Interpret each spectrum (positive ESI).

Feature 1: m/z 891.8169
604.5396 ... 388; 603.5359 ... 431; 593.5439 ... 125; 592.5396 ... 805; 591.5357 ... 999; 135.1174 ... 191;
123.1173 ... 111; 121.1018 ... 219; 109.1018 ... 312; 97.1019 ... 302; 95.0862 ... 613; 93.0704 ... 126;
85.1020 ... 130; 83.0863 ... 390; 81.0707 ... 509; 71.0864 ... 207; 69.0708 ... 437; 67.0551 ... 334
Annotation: Ion formula probably C56H108NO6+. tR 1014 s.

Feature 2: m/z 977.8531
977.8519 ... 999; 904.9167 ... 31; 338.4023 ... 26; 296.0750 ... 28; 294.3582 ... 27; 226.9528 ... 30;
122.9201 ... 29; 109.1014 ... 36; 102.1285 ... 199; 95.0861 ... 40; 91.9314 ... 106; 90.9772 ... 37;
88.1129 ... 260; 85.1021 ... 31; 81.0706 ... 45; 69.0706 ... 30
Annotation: The ion is C62H114NaO6+. Another ion of the same compound would help confirm this. tR 1052 s.

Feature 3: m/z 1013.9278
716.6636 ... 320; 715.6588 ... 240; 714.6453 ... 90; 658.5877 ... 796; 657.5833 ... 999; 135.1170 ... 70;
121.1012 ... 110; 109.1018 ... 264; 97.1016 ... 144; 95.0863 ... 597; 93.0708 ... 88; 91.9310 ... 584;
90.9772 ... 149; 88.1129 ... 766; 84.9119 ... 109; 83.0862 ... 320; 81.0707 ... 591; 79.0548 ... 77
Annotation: Ion formula probably C64H121N2O6+. Another ion of the same compound would help confirm this. (p = 0.86). tR 1053 s.

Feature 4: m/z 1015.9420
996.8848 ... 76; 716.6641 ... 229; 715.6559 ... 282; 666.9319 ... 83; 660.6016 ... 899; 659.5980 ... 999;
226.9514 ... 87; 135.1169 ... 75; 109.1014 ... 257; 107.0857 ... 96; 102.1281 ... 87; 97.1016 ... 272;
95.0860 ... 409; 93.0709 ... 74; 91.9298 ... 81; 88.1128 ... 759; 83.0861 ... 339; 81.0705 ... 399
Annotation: The ion is C65H124NO6+. The selected precursor is its M+1 isotope peak. (p = 0.90). tR 1067 s.

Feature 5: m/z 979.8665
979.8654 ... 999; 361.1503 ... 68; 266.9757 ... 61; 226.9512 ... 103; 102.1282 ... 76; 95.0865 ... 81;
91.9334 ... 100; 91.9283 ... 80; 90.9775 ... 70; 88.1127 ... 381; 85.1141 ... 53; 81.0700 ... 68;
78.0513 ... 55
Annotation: The ion is C62H116NaO6+. Another ion of the same compound would help confirm this. tR 1068 s.

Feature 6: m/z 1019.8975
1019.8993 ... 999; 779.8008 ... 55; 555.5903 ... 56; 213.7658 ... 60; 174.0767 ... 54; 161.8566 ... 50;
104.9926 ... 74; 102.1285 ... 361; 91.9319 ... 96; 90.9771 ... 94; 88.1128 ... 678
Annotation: The ion is C65H120NaO6+. Another ion of the same compound would help confirm this. Some main peaks are unassigned, so the spectrum may be mixed. tR 1071 s.

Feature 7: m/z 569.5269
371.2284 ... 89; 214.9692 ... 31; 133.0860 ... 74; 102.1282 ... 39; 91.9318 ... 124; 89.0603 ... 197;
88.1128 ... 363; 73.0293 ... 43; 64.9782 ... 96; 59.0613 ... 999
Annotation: Ion formula probably C34H69N2O4+. Another ion of the same compound would help confirm this. (p = 0.79). tR 1139 s.

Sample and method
Sample origin: Homo sapiens
Mass spectrometer: Q-Exactive
Study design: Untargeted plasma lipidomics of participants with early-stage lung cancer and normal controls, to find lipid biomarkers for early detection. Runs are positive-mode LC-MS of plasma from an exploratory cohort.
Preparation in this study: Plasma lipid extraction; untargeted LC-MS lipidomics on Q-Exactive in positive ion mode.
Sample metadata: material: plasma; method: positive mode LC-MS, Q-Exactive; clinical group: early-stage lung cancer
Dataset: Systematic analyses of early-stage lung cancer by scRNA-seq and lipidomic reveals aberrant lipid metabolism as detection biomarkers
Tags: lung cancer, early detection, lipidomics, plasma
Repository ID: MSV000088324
